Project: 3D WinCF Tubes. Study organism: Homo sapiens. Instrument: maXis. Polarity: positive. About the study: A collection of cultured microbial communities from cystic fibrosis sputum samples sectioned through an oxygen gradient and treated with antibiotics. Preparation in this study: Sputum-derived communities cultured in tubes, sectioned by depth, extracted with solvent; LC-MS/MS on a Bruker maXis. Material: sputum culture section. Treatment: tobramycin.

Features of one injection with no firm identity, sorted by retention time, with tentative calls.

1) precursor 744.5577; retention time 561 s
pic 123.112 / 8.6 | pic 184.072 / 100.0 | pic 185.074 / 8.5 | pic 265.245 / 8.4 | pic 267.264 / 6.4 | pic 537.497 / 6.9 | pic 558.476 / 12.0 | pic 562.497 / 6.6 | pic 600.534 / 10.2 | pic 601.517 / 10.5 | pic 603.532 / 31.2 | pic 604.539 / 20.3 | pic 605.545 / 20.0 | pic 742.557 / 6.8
Best ion formula, uncertain: C41H79NO8P+. Class: Glycerophospholipids. (p = 0.74)

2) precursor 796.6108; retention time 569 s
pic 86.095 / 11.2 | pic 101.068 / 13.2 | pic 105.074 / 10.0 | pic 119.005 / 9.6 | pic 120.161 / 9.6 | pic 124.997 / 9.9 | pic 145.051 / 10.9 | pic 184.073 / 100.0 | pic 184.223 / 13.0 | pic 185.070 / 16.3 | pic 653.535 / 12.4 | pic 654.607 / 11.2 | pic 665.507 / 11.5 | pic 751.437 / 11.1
Low-mass fragments fit 86.095 C5H12N+.

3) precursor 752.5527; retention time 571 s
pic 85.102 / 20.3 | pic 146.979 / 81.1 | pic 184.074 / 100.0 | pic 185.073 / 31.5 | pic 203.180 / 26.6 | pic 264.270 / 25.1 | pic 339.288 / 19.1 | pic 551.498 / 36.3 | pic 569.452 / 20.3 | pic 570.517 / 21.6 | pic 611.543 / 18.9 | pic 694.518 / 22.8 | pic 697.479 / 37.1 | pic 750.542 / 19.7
Best ion formula, uncertain: C43H79NO7P+.

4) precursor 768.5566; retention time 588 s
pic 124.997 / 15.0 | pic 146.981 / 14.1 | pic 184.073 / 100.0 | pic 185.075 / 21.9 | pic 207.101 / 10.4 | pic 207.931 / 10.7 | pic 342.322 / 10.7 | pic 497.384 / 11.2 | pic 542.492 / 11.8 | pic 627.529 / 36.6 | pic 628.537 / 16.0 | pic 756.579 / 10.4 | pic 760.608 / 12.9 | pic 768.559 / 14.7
Best ion formula, uncertain: C43H79NO8P+. Class: Glycerophospholipids. (p = 0.84)

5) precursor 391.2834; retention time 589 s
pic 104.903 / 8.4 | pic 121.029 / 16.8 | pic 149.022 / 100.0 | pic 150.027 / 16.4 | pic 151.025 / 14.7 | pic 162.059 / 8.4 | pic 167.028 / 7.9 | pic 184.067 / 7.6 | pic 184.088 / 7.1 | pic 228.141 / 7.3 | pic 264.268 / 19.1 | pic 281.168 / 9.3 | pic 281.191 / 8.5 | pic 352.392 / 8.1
Ion C24H39O4+, likely [M+H]+ of C24H38O4; structure open. Class: Benzene and substituted derivatives. (p = 0.90)

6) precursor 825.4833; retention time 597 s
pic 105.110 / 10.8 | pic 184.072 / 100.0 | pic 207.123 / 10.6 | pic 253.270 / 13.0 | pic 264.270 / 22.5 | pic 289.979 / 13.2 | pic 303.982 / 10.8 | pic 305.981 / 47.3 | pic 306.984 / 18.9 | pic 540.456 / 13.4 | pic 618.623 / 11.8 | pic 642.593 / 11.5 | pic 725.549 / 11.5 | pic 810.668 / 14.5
Not annotated.

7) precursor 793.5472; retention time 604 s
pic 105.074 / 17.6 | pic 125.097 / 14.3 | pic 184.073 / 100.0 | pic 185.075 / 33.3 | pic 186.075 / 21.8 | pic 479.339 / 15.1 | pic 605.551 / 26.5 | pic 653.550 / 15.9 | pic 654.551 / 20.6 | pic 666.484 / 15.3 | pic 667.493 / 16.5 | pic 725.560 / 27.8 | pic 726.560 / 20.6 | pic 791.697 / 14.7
Best ion formula, uncertain: C44H78N2O8P+. A better scan would help confirm this. (p = 0.72)

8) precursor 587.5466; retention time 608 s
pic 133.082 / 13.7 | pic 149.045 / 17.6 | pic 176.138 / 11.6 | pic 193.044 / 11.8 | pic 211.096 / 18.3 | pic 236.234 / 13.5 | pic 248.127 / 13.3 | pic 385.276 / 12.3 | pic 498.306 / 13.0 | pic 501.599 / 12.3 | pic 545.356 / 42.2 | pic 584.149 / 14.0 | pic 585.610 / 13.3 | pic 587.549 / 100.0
Best ion formula, uncertain: C36H72N2NaO2+. This ion alone may not settle the call.

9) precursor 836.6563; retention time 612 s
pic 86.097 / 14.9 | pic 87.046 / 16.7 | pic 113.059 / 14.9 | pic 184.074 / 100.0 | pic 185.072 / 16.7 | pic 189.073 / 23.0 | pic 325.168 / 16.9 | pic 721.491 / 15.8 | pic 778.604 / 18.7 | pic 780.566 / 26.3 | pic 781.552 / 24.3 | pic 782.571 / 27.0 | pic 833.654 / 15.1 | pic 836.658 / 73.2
Low-mass fragments fit 86.097 C5H12N+.

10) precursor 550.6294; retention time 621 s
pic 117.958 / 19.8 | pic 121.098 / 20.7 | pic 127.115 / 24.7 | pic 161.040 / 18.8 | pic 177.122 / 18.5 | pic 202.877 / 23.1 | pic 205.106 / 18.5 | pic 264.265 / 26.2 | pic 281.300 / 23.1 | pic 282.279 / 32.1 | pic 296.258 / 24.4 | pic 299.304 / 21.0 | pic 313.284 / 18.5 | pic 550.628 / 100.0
Best ion formula, uncertain: C38H80N+. A better scan would help confirm this. Much of the strong signal is not assigned to this ion.

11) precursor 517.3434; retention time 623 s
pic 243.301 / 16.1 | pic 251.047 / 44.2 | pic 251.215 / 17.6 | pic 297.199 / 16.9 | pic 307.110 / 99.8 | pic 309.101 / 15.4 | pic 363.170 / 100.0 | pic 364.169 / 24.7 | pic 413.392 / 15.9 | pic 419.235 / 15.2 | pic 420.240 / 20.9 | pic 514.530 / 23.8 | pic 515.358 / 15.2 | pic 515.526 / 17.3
Composition C31H50O4P+; not identified further. A better scan would help confirm this.

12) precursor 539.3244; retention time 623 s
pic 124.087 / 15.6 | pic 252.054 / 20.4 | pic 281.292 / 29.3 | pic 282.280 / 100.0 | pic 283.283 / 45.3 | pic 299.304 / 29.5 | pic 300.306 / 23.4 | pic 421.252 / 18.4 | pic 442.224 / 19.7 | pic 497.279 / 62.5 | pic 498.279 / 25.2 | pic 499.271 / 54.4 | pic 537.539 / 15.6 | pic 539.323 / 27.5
Best ion formula, uncertain: C31H49NaO4P+. This ion alone may not settle the call. Much of the strong signal is not assigned to this ion.

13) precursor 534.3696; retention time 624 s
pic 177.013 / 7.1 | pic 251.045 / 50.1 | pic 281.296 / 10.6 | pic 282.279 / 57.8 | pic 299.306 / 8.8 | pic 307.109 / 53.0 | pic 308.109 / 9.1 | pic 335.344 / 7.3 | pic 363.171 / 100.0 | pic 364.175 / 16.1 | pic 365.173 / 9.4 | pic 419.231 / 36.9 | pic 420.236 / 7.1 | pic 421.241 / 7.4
Best ion formula, uncertain: C31H53NO4P+. (p = 0.75)

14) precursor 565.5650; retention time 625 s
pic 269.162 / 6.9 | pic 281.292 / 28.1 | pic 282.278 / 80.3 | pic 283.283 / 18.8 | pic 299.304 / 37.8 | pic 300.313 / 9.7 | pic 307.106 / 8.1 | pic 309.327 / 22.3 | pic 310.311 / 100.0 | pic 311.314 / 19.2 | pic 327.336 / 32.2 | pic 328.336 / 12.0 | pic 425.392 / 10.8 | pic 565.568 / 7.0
[M+H]+ of C36H72N2O2; probably N-[2-(hexadecanoylamino)ethyl]octadecanamide, CCCCCCCCCCCCCCCCCC(=O)NCCNC(=O)CCCCCCCCCCCCCCC or a near isomer. (p = 0.71).
Chance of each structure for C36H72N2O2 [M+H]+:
  0.71 N-[2-(hexadecanoylamino)ethyl]octadecanamide, CCCCCCCCCCCCCCCCCC(=O)NCCNC(=O)CCCCCCCCCCCCCCC
  0.29 not listed

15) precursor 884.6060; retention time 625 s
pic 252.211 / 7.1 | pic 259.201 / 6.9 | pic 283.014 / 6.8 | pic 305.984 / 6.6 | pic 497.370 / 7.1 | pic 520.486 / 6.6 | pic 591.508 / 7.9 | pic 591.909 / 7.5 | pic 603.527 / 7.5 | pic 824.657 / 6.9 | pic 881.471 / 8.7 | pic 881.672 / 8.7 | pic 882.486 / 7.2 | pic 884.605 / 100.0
Composition C46H87NNaO13+; not identified further. This ion alone may not settle the call.

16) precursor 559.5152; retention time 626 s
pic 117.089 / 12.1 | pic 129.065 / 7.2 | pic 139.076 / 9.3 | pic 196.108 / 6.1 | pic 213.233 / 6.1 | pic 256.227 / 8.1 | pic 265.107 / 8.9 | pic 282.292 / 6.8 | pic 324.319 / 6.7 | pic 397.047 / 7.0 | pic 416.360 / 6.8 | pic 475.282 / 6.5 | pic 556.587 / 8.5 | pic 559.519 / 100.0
Best ion formula, uncertain: C34H68N2NaO2+. This ion alone may not settle the call.

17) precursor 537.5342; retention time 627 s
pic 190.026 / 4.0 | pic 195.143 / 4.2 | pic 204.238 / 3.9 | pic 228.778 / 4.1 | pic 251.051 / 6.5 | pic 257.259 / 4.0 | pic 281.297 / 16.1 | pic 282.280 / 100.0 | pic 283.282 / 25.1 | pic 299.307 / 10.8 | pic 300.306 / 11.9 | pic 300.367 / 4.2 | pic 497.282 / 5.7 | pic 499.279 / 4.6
Ion C34H69N2O2+, likely [M+H]+ of C34H68N2O2; structure open. A better scan would help confirm this. (p = 0.92).
Chance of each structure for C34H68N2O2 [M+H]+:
  0.32 N-[2-(hexadecanoylamino)ethyl]hexadecanamide, CCCCCCCCCCCCCCCC(=O)NCCNC(=O)CCCCCCCCCCCCCCC
  0.68 not listed

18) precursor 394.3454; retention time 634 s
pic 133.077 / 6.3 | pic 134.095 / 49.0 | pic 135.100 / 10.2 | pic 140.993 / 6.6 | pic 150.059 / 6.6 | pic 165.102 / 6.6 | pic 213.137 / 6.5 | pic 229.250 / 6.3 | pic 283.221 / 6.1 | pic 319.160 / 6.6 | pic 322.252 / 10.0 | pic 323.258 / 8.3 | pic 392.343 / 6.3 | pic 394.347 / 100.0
Best ion formula, uncertain: C28H44N+. A better scan would help confirm this.

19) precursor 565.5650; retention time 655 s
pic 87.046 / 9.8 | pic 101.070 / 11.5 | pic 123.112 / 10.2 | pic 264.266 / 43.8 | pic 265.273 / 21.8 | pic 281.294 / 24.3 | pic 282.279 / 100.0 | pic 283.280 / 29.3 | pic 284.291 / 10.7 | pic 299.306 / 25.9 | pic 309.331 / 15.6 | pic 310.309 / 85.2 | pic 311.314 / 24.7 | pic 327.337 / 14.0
[M+H]+ of C36H72N2O2; a weak lead is N-[2-(hexadecanoylamino)ethyl]octadecanamide, CCCCCCCCCCCCCCCCCC(=O)NCCNC(=O)CCCCCCCCCCCCCCC or something close to it. (p = 0.60).
Chance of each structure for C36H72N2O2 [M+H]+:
  0.60 N-[2-(hexadecanoylamino)ethyl]octadecanamide, CCCCCCCCCCCCCCCCCC(=O)NCCNC(=O)CCCCCCCCCCCCCCC
  0.40 not listed

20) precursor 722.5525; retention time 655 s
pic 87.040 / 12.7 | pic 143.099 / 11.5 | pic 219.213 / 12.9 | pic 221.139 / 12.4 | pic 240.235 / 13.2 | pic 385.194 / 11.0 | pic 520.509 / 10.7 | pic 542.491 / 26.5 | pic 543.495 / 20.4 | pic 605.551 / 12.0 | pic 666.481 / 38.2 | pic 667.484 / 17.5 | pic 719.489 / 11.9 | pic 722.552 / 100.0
Composition C40H77NNaO8+; not identified further. This ion alone may not settle the call.

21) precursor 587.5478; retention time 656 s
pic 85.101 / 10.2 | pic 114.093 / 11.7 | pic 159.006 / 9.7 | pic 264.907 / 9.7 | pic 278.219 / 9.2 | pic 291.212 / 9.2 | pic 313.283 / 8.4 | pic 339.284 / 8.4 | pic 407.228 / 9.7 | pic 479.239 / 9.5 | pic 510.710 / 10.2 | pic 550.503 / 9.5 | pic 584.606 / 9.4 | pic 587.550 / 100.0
Best ion formula, uncertain: C36H72N2NaO2+. This ion alone may not settle the call.

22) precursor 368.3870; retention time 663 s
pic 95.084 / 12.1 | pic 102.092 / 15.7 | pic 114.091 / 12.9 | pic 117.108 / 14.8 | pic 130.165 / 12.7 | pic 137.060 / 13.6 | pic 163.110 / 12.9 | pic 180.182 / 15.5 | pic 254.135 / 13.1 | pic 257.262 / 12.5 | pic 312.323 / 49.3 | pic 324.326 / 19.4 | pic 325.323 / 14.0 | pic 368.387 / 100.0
Best ion formula, uncertain: C24H50NO+. A better scan would help confirm this.

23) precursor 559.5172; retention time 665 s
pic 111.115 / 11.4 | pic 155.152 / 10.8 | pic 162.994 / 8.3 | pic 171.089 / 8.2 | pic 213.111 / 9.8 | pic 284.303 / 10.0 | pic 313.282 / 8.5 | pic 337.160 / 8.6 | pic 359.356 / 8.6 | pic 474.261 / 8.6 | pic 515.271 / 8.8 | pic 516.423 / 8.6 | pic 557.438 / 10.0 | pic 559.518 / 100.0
Best ion formula, uncertain: C34H68N2NaO2+. This ion alone may not settle the call.

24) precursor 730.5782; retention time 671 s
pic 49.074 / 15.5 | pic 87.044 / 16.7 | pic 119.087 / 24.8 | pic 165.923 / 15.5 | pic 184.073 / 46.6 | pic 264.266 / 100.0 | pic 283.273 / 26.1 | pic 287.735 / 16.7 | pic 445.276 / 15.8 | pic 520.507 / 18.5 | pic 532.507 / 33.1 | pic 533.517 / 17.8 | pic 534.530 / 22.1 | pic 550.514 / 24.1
Neutral losses: C6H12O6 to 550.514. Low-mass fragments fit 87.044 C4H7O2+.

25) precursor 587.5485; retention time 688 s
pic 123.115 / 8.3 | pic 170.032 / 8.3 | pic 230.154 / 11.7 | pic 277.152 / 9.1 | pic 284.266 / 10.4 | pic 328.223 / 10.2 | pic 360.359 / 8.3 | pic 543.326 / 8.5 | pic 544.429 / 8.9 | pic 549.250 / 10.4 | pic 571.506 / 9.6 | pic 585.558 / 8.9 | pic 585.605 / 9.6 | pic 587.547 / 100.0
Best ion formula, uncertain: C36H72N2NaO2+. This ion alone may not settle the call.

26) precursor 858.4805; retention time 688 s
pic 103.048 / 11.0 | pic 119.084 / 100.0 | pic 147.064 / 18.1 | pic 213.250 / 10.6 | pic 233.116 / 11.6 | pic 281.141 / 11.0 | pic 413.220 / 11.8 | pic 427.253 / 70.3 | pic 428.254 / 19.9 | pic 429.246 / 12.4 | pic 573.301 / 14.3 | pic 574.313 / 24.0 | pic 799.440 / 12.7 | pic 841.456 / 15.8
Neutral losses: NH3 to 841.456.

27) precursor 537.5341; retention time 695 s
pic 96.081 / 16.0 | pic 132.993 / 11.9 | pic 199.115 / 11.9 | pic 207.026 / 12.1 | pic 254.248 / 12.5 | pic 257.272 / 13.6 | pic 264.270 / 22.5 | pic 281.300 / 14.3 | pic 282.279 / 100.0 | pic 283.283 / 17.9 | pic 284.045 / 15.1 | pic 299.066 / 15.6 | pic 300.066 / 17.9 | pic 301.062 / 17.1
Best ion formula, uncertain: C34H69N2O2+. A better scan would help confirm this. Much of the strong signal is not assigned to this ion.

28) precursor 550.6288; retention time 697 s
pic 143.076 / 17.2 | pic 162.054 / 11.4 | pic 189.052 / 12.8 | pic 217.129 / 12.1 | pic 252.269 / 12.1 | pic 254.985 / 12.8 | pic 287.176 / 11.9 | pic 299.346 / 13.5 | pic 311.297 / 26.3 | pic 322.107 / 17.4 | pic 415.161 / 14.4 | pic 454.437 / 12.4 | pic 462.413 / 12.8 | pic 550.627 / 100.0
Best ion formula, uncertain: C38H80N+. Much of the strong signal is not assigned to this ion.

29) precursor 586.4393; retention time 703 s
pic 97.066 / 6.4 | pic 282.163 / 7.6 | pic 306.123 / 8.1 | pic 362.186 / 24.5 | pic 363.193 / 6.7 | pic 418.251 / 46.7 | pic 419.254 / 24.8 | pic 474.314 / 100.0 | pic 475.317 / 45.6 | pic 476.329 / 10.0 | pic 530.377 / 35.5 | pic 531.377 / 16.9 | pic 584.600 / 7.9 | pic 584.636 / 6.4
Ion C36H61NO3P+, likely [M+H]+ of C36H60NO3P; structure open. Class: Benzene and substituted derivatives. (p = 0.79).
Chance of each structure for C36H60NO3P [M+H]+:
  0.11 CCCCN(CCCC)P(=O)(Oc1ccc(C(C)(C)C)cc1C(C)(C)C)Oc1ccc(C(C)(C)C)cc1C(C)(C)C (in silico)
  0.03 CC(C)(C)c1cc(C(C)(C)C)c(OP(N)(=O)Oc2c(C(C)(C)C)cc(C(C)(C)C)cc2C(C)(C)C)c(C(C)(C)C)c1 (in silico)
  0.86 not listed
